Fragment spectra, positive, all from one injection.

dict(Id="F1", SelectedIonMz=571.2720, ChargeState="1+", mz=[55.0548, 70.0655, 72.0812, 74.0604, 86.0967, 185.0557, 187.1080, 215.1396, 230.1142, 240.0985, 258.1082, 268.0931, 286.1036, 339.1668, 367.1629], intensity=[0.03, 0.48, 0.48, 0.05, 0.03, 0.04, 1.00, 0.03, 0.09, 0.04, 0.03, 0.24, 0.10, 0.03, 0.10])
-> Tentative composition C24H39N6O10+. Estimated probability 0.64. RT = 229 s.
Assigned peaks: 286.1036: C11H16N3O6+ | 268.0931: C11H14N3O5+ | 240.0985: C10H14N3O4+ | 230.1142: C9H16N3O4+ | 187.1080: C8H15N2O3+ | 185.0557: C7H9N2O4+ | 74.0604: C3H8NO+ | 72.0812: C4H10N+ | 70.0655: C4H8N+

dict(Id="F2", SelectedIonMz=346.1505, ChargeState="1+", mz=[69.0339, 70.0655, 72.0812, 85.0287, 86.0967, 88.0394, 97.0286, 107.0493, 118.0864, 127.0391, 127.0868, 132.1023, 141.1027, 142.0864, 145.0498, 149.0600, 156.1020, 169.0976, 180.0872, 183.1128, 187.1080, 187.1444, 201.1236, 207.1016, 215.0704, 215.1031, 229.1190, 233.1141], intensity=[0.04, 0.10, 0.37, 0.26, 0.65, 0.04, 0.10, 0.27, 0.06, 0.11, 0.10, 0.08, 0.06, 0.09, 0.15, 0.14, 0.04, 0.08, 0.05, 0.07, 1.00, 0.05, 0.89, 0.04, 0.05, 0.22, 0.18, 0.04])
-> The ion is C15H24NO8+. Much of the strong signal is not assigned to this ion. RT = 223 s

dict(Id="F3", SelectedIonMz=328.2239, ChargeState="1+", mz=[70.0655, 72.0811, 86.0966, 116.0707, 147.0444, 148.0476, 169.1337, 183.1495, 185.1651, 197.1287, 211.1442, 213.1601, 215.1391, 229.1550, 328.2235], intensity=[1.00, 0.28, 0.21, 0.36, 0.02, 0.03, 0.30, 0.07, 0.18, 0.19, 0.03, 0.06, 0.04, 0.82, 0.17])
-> Tentatively Diprotin B, CC(C)CC(NC(=O)C1CCCN1C(=O)C(N)C(C)C)C(=O)O or a related isomer (C16H29N3O4, [M+H]+). Estimated probability 0.52. RT = 224 s.
Assigned peaks: 328.2235: C16H30N3O4+ precursor | 229.1550: C11H21N2O3+ (C5H9NO lost) | 215.1391: C10H19N2O3+ | 213.1601: C11H21N2O2+ | 197.1287: C10H17N2O2+ | 185.1651: C10H21N2O+ | 183.1495: C10H19N2O+ | 169.1337: C9H17N2O+ | 116.0707: C5H10NO2+ | 86.0966: C5H12N+ | 72.0811: C4H10N+ | 70.0655: C4H8N+
Possible structures for C16H29N3O4 [M+H]+ (probability): Diprotin B, CC(C)CC(NC(=O)C1CCCN1C(=O)C(N)C(C)C)C(=O)O: 30% | CCC(C)C(NC(=O)C1CCCN1C(=O)C(N)C(C)C)C(=O)O: 11% | something else: 59%

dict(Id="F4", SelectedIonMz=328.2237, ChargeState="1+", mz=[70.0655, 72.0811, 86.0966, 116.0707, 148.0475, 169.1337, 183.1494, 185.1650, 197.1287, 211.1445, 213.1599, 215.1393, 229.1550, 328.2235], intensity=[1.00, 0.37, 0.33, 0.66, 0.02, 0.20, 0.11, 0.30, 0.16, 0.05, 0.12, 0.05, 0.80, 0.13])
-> Tentatively Diprotin B, CC(C)CC(NC(=O)C1CCCN1C(=O)C(N)C(C)C)C(=O)O or a related isomer (C16H29N3O4, [M+H]+). Likely class: Carboxylic acids and derivatives. Estimated probability 0.52. RT = 219 s.
Assigned peaks: 328.2235: C16H30N3O4+ precursor | 229.1550: C11H21N2O3+ (C5H9NO lost) | 215.1393: C10H19N2O3+ | 213.1599: C11H21N2O2+ | 211.1445: C11H19N2O2+ | 197.1287: C10H17N2O2+ | 185.1650: C10H21N2O+ | 183.1494: C10H19N2O+ | 169.1337: C9H17N2O+ | 116.0707: C5H10NO2+ | 86.0966: C5H12N+ | 72.0811: C4H10N+ | 70.0655: C4H8N+
Possible structures for C16H29N3O4 [M+H]+ (probability): Diprotin B, CC(C)CC(NC(=O)C1CCCN1C(=O)C(N)C(C)C)C(=O)O: 30% | CCC(C)C(NC(=O)C1CCCN1C(=O)C(N)C(C)C)C(=O)O: 11% | something else: 59%

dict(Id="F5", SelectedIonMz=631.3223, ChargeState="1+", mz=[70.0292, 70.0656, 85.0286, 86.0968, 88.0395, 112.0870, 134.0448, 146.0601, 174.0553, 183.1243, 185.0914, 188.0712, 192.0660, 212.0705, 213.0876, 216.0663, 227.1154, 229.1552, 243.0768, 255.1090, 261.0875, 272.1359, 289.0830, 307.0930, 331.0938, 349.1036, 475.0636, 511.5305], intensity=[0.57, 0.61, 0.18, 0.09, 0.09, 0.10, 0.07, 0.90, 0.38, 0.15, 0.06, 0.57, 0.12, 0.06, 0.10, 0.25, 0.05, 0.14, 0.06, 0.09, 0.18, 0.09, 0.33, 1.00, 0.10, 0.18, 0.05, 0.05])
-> Likely formula C26H46N8O8S ([M+H]+, ion C26H47N8O8S+). A better scan would help confirm this. Estimated probability 0.83. RT = 228 s.
Assigned peaks: 272.1359: C10H18N5O4+ | 255.1090: C10H15N4O4+ | 229.1552: C11H21N2O3+ | 185.0914: C8H13N2O3+ | 183.1243: C8H15N4O+ | 146.0601: C9H8NO+ | 134.0448: C4H8NO4+ | 112.0870: C5H10N3+ | 88.0395: C3H6NO2+ | 86.0968: C5H12N+ | 85.0286: C4H5O2+ | 70.0656: C4H8N+ | 70.0292: C3H4NO+

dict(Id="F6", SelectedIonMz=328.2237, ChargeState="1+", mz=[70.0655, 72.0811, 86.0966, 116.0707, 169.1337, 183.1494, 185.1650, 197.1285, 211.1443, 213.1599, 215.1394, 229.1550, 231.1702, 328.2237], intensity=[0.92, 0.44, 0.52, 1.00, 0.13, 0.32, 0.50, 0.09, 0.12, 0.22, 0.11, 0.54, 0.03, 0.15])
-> Tentatively Leu-Val-Pro, CC(C)CC(N)C(=O)NC(C(=O)N1CCCC1C(=O)O)C(C)C or a related isomer (C16H29N3O4, [M+H]+). Likely class: Carboxylic acids and derivatives. Estimated probability 0.52. RT = 213 s.
Assigned peaks: 328.2237: C16H30N3O4+ precursor | 229.1550: C11H21N2O3+ (C5H9NO lost) | 215.1394: C10H19N2O3+ | 213.1599: C11H21N2O2+ | 211.1443: C11H19N2O2+ | 197.1285: C10H17N2O2+ | 185.1650: C10H21N2O+ | 183.1494: C10H19N2O+ | 169.1337: C9H17N2O+ | 116.0707: C5H10NO2+ | 86.0966: C5H12N+ | 72.0811: C4H10N+ | 70.0655: C4H8N+
Possible structures for C16H29N3O4 [M+H]+ (probability): Ile-Val-Pro, CCC(C)C(N)C(=O)NC(C(=O)N1CCCC1C(=O)O)C(C)C: 14% | Leu-Val-Pro, CC(C)CC(N)C(=O)NC(C(=O)N1CCCC1C(=O)O)C(C)C: 6% | Val-Ile-Pro, CCC(C)C(NC(=O)C(N)C(C)C)C(=O)N1CCCC1C(=O)O: 6% | something else: 74%

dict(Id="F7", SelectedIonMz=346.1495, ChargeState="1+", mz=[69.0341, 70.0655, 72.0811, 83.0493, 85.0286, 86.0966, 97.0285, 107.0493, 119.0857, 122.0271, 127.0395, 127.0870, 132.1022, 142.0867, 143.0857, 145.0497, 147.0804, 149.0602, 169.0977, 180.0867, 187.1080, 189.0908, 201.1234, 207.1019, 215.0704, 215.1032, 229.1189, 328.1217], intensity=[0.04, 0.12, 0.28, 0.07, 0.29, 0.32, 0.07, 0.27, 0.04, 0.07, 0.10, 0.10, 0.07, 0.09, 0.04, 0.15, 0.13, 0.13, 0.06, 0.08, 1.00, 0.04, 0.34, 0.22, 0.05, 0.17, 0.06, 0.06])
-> Tentative composition C15H24NO8+. Likely class: Organooxygen compounds. A better scan would help confirm this. Estimated probability 0.88. RT = 215 s.
Assigned peaks: 215.0704: C13H11O3+ | 207.1019: C12H15O3+ | 180.0867: C6H14NO5+ | 149.0602: C9H9O2+ | 147.0804: C10H11O+ | 145.0497: C6H9O4+ | 143.0857: C11H11+ | 127.0395: C6H7O3+ | 119.0857: C9H11+ | 107.0493: C7H7O+ | 97.0285: C5H5O2+ | 85.0286: C4H5O2+ | 83.0493: C5H7O+

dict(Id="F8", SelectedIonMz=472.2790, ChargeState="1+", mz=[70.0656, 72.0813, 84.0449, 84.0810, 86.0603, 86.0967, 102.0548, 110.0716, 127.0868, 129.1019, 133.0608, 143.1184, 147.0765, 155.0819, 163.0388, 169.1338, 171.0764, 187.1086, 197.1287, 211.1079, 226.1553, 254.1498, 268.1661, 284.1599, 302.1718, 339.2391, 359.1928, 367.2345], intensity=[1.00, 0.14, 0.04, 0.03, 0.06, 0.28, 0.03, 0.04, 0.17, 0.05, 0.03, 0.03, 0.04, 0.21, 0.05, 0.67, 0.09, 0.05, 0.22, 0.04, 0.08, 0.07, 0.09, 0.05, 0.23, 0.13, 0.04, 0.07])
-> Likely formula C21H37N5O7 ([M+H]+, ion C21H38N5O7+). A better scan would help confirm this. Estimated probability 0.74. RT = 225 s.
Assigned peaks: 367.2345: C18H31N4O4+ | 359.1928: C15H27N4O6+ | 302.1718: C13H24N3O5+ | 284.1599: C13H22N3O4+ | 268.1661: C13H22N3O3+ | 254.1498: C12H20N3O3+ | 226.1553: C11H20N3O2+ | 211.1079: C10H15N2O3+ | 197.1287: C10H17N2O2+ | 187.1086: C8H15N2O3+ | 171.0764: C7H11N2O3+ | 169.1338: C9H17N2O+ | 163.0388: C9H7O3+ | 155.0819: C7H11N2O2+ | 147.0765: C5H11N2O3+ | 129.1019: C6H13N2O+ | 127.0868: C6H11N2O+ | 110.0716: C5H8N3+ | 86.0967: C5H12N+ | 86.0603: C4H8NO+ | 72.0813: C4H10N+ | 70.0656: C4H8N+

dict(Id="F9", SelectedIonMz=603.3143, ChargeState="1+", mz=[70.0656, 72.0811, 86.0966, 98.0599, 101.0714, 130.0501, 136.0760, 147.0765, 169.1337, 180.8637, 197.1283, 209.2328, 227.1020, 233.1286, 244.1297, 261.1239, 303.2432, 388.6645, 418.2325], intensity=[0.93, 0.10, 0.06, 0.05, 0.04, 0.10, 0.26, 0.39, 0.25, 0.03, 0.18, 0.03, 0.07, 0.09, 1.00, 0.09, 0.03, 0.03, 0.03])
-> Likely CC(C)C(N)C(=O)N1CCCC1C(=O)NC(Cc1ccc(O)cc1)C(=O)N1CCCC1C(=O)NC(CCC(N)=O)C(=O)O or a close isomer (C29H42N6O8, [M+H]+). Likely class: Polypeptides. Estimated probability 0.78. RT = 232 s.
Assigned peaks: 261.1239: C14H17N2O3+ | 244.1297: C10H18N3O4+ | 233.1286: C13H17N2O2+ | 227.1020: C10H15N2O4+ | 197.1283: C10H17N2O2+ | 169.1337: C9H17N2O+ | 147.0765: C5H11N2O3+ | 136.0760: C8H10NO+ | 130.0501: C5H8NO3+ | 98.0599: C5H8NO+ | 86.0966: C5H12N+ | 72.0811: C4H10N+ | 70.0656: C4H8N+
Possible structures for C29H42N6O8 [M+H]+ (probability): CC(C)C(N)C(=O)N1CCCC1C(=O)NC(Cc1ccc(O)cc1)C(=O)N1CCCC1C(=O)NC(CCC(N)=O)C(=O)O: 78% | something else: 22%

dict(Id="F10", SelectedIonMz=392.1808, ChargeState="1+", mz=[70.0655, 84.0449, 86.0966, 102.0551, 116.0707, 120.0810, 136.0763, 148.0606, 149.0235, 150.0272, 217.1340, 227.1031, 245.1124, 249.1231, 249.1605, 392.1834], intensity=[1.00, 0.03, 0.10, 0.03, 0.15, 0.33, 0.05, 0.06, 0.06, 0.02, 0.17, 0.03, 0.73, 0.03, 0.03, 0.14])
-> Likely formula C19H25N3O6 ([M+H]+, ion C19H26N3O6+). Estimated probability 0.78. RT = 215 s.
Assigned peaks: 392.1834: C19H26N3O6+ precursor | 217.1340: C13H17N2O+ | 149.0235: C8H5O3+ | 148.0606: C5H10NO4+ | 136.0763: C8H10NO+ | 120.0810: C8H10N+ | 116.0707: C5H10NO2+ | 86.0966: C5H12N+ | 70.0655: C4H8N+
Possible structures for C19H25N3O6 [M+H]+ (probability): Pro-Phe-Glu, O=C(O)CCC(NC(=O)C(Cc1ccccc1)NC(=O)C1CCCN1)C(=O)O: 9% | Pro-Glu-Phe, O=C(O)CCC(NC(=O)C1CCCN1)C(=O)NC(Cc1ccccc1)C(=O)O: 9% | COC(=O)C(CC(=O)O)NC(=O)C1CCCN1C(=O)C(N)Cc1ccccc1 (in silico): 3% | something else: 79%

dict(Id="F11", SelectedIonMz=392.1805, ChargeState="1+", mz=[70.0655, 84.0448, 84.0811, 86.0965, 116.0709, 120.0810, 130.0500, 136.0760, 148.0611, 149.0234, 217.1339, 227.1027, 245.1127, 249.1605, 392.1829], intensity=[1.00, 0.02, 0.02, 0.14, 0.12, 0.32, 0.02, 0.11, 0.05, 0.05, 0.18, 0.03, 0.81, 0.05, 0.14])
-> Likely formula C19H25N3O6 ([M+H]+, ion C19H26N3O6+). Estimated probability 0.78. RT = 220 s.
Assigned peaks: 392.1829: C19H26N3O6+ precursor | 249.1605: C14H21N2O2+ | 245.1127: C10H17N2O5+ | 217.1339: C13H17N2O+ | 149.0234: C8H5O3+ | 148.0611: C5H10NO4+ | 136.0760: C8H10NO+ | 120.0810: C8H10N+ | 116.0709: C5H10NO2+ | 86.0965: C5H12N+ | 70.0655: C4H8N+
Possible structures for C19H25N3O6 [M+H]+ (probability): Pro-Phe-Glu, O=C(O)CCC(NC(=O)C(Cc1ccccc1)NC(=O)C1CCCN1)C(=O)O: 9% | Pro-Glu-Phe, O=C(O)CCC(NC(=O)C1CCCN1)C(=O)NC(Cc1ccccc1)C(=O)O: 9% | COC(=O)C(CC(=O)O)NC(=O)C1CCCN1C(=O)C(N)Cc1ccccc1 (in silico): 3% | something else: 79%

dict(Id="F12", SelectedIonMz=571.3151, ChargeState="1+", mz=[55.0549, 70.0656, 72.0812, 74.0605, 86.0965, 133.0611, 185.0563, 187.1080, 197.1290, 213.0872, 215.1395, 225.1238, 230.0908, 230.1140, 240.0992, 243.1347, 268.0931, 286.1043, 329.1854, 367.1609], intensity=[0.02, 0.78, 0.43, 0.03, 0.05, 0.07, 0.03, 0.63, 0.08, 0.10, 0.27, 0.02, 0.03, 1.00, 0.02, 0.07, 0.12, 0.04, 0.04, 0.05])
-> Small ions: 72.0812 C4H10N+, 70.0656 C4H8N+. Commonly read as 70.0656 (proline immonium), though other structures fit. No confident formula. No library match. RT = 222 s

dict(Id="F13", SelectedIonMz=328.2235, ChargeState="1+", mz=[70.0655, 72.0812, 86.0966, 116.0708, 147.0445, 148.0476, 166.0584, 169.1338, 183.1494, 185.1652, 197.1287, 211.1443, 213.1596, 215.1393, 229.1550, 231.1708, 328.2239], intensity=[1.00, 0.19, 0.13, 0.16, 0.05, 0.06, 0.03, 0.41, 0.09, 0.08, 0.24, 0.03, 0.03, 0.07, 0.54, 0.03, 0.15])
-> Tentatively Diprotin B, CC(C)CC(NC(=O)C1CCCN1C(=O)C(N)C(C)C)C(=O)O or a related isomer (C16H29N3O4, [M+H]+). Estimated probability 0.52. RT = 230 s.
Assigned peaks: 328.2239: C16H30N3O4+ precursor | 229.1550: C11H21N2O3+ (C5H9NO lost) | 215.1393: C10H19N2O3+ | 197.1287: C10H17N2O2+ | 185.1652: C10H21N2O+ | 183.1494: C10H19N2O+ | 169.1338: C9H17N2O+ | 147.0445: C9H7O2+ | 116.0708: C5H10NO2+ | 86.0966: C5H12N+ | 72.0812: C4H10N+ | 70.0655: C4H8N+
Possible structures for C16H29N3O4 [M+H]+ (probability): Diprotin B, CC(C)CC(NC(=O)C1CCCN1C(=O)C(N)C(C)C)C(=O)O: 30% | CCC(C)C(NC(=O)C1CCCN1C(=O)C(N)C(C)C)C(=O)O: 11% | something else: 59%

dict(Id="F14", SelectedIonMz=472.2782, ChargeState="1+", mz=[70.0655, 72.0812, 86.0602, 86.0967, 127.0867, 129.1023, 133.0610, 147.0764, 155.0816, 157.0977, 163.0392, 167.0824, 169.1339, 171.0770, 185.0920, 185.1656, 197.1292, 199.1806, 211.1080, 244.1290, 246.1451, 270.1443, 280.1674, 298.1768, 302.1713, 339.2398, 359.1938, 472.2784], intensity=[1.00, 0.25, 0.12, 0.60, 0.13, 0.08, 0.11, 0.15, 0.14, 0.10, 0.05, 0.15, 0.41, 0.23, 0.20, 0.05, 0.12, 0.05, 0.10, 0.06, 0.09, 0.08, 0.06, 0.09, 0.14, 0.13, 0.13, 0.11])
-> Likely formula C21H37N5O7 ([M+H]+, ion C21H38N5O7+). A better scan would help confirm this. Estimated probability 0.85. RT = 221 s.
Assigned peaks: 472.2784: C21H38N5O7+ precursor | 359.1938: C15H27N4O6+ | 339.2398: C17H31N4O3+ | 302.1713: C13H24N3O5+ | 298.1768: C14H24N3O4+ | 270.1443: C12H20N3O4+ | 246.1451: C10H20N3O4+ | 244.1290: C10H18N3O4+ | 211.1080: C10H15N2O3+ | 199.1806: C11H23N2O+ | 197.1292: C10H17N2O2+ | 185.1656: C10H21N2O+ | 185.0920: C8H13N2O3+ | 171.0770: C7H11N2O3+ | 169.1339: C9H17N2O+ | 167.0824: C8H11N2O2+ | 163.0392: C9H7O3+ | 157.0977: C7H13N2O2+ | 155.0816: C7H11N2O2+ | 147.0764: C5H11N2O3+ | 133.0610: C4H9N2O3+ | 129.1023: C6H13N2O+ | 127.0867: C6H11N2O+ | 86.0967: C5H12N+ | 86.0602: C4H8NO+ | 72.0812: C4H10N+ | 70.0655: C4H8N+

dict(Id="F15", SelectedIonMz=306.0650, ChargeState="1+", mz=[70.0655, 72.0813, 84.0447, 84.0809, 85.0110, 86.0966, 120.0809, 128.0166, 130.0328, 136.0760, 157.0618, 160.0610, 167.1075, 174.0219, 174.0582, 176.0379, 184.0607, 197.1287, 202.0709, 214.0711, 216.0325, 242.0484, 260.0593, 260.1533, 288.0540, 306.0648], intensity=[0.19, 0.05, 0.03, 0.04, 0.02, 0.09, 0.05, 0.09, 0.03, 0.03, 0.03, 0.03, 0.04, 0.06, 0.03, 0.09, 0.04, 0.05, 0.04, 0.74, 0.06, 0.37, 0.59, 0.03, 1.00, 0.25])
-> Tentative composition C11H16NO7S+. Likely class: Carboxylic acids and derivatives. Estimated probability 0.77. RT = 219 s.
Assigned peaks: 306.0648: C11H16NO7S+ precursor | 288.0540: C11H14NO6S+ (H2O lost) | 260.0593: C10H14NO5S+ (CH2O2 lost) | 242.0484: C10H12NO4S+ (CH2O2 + H2O lost) | 216.0325: C8H10NO4S+ (C3H6O3 lost) | 214.0711: C9H12NO5+ (C2H4O2S lost) | 202.0709: C8H12NO5+ | 176.0379: C6H10NO3S+ | 174.0219: C6H8NO3S+ | 128.0166: C5H6NOS+ | 120.0809: C8H10N+ | 86.0966: C5H12N+ | 72.0813: C4H10N+ | 70.0655: C4H8N+

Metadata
Species: Bacteroides thetaiotaomicron
Instrument: Q Exactive
Sample metadata: time: 72 h; medium: PSB; method: C18 reverse phase, positive mode, Q Exactive; treatment: Tomato extract; extract: C18 SPE, methanol-water (1:1); strain: VPI-5482
Title: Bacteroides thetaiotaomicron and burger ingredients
